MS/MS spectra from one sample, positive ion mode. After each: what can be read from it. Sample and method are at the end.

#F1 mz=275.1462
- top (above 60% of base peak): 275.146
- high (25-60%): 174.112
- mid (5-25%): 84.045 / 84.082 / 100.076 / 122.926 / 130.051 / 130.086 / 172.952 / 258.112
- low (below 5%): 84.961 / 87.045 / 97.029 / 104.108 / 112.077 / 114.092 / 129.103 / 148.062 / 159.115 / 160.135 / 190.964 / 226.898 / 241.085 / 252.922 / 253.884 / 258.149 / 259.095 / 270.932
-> By mass alone: 104.108 C5H14NO+, 84.082 C5H10N+, 84.045 C4H6NO+. Often a marker: 84.082 (lysine or pipecolate immonium), 84.045 (glutamate or glutamine fragment); isomers are possible. RT = 18 s

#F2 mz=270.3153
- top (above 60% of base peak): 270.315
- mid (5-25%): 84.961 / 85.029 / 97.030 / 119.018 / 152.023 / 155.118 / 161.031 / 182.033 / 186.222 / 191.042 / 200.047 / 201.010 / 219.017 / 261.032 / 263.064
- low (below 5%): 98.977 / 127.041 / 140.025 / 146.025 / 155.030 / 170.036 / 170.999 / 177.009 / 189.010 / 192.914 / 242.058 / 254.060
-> Best ion formula, uncertain: C18H40N+. This scan alone may not settle the call. RT = 17 s

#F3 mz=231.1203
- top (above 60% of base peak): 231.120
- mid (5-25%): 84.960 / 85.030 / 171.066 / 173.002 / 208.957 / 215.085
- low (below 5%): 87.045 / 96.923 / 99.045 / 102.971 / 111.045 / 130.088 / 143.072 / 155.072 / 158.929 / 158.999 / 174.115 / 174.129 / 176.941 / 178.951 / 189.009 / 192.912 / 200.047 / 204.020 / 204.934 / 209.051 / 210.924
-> Best ion formula, uncertain: C9H20NaO5+. This scan alone may not settle the call. RT = 18 s

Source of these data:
Sample origin: Homo sapiens
MS platform: Q Exactive
Study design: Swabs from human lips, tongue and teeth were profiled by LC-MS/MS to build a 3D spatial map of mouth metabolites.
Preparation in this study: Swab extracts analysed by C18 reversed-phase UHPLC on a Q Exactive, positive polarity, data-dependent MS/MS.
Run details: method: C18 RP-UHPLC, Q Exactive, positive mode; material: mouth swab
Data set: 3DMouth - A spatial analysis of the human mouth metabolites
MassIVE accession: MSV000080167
